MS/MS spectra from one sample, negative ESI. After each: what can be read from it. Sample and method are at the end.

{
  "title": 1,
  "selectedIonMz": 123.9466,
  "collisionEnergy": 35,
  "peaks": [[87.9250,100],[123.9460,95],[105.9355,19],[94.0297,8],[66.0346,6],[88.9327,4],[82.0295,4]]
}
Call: Likely inorganic or metal-containing ion. It comes off at 0.6 min.

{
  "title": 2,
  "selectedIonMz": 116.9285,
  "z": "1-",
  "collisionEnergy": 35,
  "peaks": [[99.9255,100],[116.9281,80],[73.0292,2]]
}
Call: Likely inorganic or metal-containing ion. This scan alone may not settle the call. It comes off at 0.7 min.

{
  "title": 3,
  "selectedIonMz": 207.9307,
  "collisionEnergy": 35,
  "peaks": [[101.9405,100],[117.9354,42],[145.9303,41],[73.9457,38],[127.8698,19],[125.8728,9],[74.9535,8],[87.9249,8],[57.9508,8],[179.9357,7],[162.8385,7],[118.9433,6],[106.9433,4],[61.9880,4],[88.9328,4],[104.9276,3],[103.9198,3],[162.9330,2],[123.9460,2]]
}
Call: Likely inorganic or metal-containing ion. It comes off at 0.6 min.

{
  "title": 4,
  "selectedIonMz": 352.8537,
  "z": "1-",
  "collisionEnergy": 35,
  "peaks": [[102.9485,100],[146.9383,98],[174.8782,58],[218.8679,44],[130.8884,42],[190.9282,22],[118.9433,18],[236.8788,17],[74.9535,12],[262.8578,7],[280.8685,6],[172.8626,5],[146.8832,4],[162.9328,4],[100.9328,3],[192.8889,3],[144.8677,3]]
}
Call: Likely inorganic or metal-containing ion. It comes off at 0.6 min.

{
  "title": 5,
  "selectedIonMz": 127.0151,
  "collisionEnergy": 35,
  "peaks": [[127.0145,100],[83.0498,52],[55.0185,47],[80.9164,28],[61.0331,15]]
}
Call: Likely formula C4H4N2O3 ([M-H]-, ion C4H3N2O3-). The spectrum may be mixed. It comes off at 0.6 min.

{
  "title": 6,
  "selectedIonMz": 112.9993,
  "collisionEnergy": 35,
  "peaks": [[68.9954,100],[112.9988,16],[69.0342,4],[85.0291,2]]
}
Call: The ion is C3HN2O3-. Some main peaks are unassigned, so the spectrum may be mixed. The spectrum may be mixed. It comes off at 0.7 min.

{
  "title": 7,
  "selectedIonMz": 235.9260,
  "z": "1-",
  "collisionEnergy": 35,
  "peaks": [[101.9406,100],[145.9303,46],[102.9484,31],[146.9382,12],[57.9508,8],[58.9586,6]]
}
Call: Likely inorganic or metal-containing ion. It comes off at 0.7 min.

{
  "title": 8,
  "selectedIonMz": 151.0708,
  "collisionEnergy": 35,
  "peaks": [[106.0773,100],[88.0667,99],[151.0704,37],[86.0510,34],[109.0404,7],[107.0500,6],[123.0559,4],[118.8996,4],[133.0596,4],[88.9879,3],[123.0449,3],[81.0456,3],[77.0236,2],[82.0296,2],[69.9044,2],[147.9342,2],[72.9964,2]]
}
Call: No confident match or formula. It comes off at 0.7 min.

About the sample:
Organism or sample type: Homo sapiens
MS platform: Thermo Orbitrap Fusion Lumos Tribrid
Method: reversed-phase negative mode
Material: pre-infusion CD19 CAR-T cells
Clinical group: leukemia
Run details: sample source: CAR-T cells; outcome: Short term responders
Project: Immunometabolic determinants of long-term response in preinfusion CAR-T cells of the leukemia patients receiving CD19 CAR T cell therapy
